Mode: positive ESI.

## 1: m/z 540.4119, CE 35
85.101:223[C6H13+] 89.060:999[C4H9O2+] 125.023:303[C6H5O3+] 133.086:553 148.104:173 171.065:338[C8H11O4+] 194.043:178 327.203:299 335.783:184 355.742:183 411.024:232
Which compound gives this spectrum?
Best ion formula, uncertain: C27H58NO9+. The spectrum may be mixed. Retention time: 5.9 min.
Structure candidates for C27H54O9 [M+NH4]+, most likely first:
- CCCCCCCCCCCCCOCCOCCOCCOCCOCCOCCOCC(=O)O 0.42
- other 0.58

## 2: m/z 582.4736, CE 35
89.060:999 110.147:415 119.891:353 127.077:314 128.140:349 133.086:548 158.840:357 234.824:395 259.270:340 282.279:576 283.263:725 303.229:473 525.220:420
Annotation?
Best ion formula, uncertain: C34H64NO6+. The spectrum may be mixed. Retention time: 5.9 min.

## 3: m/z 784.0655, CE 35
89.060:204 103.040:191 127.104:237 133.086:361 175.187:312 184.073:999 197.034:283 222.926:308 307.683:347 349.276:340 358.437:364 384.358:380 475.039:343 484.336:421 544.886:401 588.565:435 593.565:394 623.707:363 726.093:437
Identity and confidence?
By mass alone: 103.040 C4H7O3+, 89.060 C4H9O2+. Formula: undetermined. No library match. The spectrum may be mixed. Retention time: 5.9 min.

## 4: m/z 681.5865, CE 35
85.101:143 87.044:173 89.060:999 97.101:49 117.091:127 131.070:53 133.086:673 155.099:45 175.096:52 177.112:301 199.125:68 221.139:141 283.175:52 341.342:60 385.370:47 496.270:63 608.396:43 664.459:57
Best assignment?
Best ion formula, uncertain: C41H78NO6+. The spectrum may be mixed. Retention time: 5.9 min.

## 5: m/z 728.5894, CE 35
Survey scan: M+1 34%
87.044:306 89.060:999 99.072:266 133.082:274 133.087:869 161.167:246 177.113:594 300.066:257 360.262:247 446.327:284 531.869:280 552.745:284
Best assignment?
Tentatively CCCCCCCCCCCCCCCCCCOCCOCCOCCOCCOCCOCCOCCOCCOCCOCCO or a related isomer (C38H78O11, [M+NH4]+). Retention time: 6.0 min.

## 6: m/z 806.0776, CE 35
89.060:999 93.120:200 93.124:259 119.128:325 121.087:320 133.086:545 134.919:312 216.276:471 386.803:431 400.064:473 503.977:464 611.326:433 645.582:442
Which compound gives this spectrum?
By mass alone: 89.060 C4H9O2+. Formula: undetermined. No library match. Retention time: 6.0 min.

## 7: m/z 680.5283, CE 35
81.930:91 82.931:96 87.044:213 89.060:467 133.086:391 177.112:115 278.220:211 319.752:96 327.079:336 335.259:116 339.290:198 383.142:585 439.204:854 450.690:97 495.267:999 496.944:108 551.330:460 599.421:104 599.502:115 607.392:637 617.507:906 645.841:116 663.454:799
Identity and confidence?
By mass alone: 89.060 C4H9O2+, 87.044 C4H7O2+. Formula: undetermined. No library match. Retention time: 6.0 min.

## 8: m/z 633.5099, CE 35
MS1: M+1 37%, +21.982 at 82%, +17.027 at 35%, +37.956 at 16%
83.085:54[C6H11+] 93.070:88[C7H9+] 95.049:52[C6H7O+] 95.086:78[C7H11+] 107.086:108[C8H11+] 109.101:65[C8H13+] 113.116:46 121.101:72[C9H13+] 135.117:94[C10H15+] 151.112:159[C10H15O+] 209.210:51 230.058:61 277.216:507[C18H29O2+] 312.233:56 339.290:301[C21H39O3+] 351.253:114[C21H35O4+] 615.499:999[C39H67O5+ (loss of H2O)] 633.508:187[C39H69O6+ precursor]
Annotation?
Best ion formula, uncertain: C39H69O6+. Retention time: 6.0 min.

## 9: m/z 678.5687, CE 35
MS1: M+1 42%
107.086:43[C8H11+] 151.112:58[C10H15O+] 277.217:440[C18H29O2+] 339.290:245[C21H39O3+] 351.254:148[C21H35O4+] 615.499:999[C39H67O5+ (loss of C2H9NO)]
Annotation?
C41H76NO6+; most likely C41H72O6 as [M+NH4]+. No structure assigned. Retention time: 6.0 min.

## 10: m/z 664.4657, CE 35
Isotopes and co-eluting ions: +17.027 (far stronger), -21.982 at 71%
85.912:74 87.044:106[C4H7O2+] 89.060:308[C4H9O2+] 106.939:63 121.065:72[C8H9O+] 133.086:197 147.081:62[C10H11O+] 227.201:198[C14H27O2+] 233.191:168[C16H25O+] 277.216:205[C18H29O2+] 282.805:72 319.000:82 439.207:78 440.207:92 460.870:72 495.269:109 496.272:210 552.332:162 608.399:134[C30H58NO11+ (loss of C4H8)] 647.436:92[C34H63O11+ (loss of NH3)] 664.467:999[C34H66NO11+ precursor]
Identity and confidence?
Best ion formula, uncertain: C34H66NO11+. Retention time: 6.0 min.

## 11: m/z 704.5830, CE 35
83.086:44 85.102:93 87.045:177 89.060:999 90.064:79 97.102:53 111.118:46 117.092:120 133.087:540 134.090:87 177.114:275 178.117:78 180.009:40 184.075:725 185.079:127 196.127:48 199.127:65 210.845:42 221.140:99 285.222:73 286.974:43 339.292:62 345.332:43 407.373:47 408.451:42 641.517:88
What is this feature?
By mass alone: 97.102 C7H13+, 89.060 C4H9O2+, 85.102 C6H13+. Formula: undetermined. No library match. The spectrum may be mixed. Retention time: 6.0 min.

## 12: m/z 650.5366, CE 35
79.054:75[C6H7+] 87.044:81[C4H7O2+] 89.060:204 93.070:88[C7H9+] 95.049:102[C6H7O+] 108.924:66 124.913:79 130.834:81 133.086:141 151.112:126[C10H15O+] 207.942:79 277.216:410[C18H29O2+] 314.936:75 339.291:311[C21H39O3+] 351.253:124[C21H35O4+] 381.757:80 576.570:92 615.499:999[C39H67O5+ (loss of H2O + NH3)]
What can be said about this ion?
Best ion formula, uncertain: C39H72NO6+. Retention time: 6.0 min.

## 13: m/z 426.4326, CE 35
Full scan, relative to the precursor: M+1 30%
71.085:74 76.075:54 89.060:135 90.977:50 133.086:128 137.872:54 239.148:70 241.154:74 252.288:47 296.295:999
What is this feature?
By mass alone: 89.060 C4H9O2+, 76.075 C3H10NO+, 71.085 C5H11+. Formula: undetermined. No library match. Retention time: 6.0 min.

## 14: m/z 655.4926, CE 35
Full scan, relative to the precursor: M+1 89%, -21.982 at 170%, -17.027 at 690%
203.048:16 259.310:14 290.013:16 314.817:16 317.209:72[C18H30NaO3+] 373.235:22[C21H34NaO4+] 655.492:999[C39H68NaO6+ precursor]
Which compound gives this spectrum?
Best ion formula, uncertain: C39H68NaO6+. Retention time: 6.0 min.

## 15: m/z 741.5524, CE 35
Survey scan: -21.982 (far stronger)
86.097:54[C5H12N+] 89.060:31 108.957:36 113.885:35 137.126:39 216.999:48[C4H7N2NaO5P+] 324.791:52 345.819:52 354.284:55 462.238:53 529.571:72[C38H73+] 558.487:653 594.567:57 595.793:59 682.480:731[C36H70NNaO7P+ (loss of C3H9N)] 691.451:54 741.554:999[C39H79N2NaO7P+ precursor]
Annotation?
Best ion formula, uncertain: C39H79N2NaO7P+. Retention time: 6.0 min.

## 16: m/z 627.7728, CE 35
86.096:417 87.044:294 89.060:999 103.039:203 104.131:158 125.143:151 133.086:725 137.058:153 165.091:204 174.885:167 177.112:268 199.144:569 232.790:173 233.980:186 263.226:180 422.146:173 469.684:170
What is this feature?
By mass alone: 103.039 C4H7O3+, 89.060 C4H9O2+, 87.044 C4H7O2+, 86.096 C5H12N+. Formula: undetermined. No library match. The spectrum may be mixed. Retention time: 6.0 min.

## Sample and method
Organism: Homo sapiens
MS platform: Obitrap ID-X Tribrid
Study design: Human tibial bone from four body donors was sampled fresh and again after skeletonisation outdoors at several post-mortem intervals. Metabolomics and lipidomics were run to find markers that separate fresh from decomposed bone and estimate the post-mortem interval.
Time: 2-10 days (fresh, pre-placement)
Material: tibial bone
Clinical group: deceased body donor
Decomposition stage: Fresh
Method: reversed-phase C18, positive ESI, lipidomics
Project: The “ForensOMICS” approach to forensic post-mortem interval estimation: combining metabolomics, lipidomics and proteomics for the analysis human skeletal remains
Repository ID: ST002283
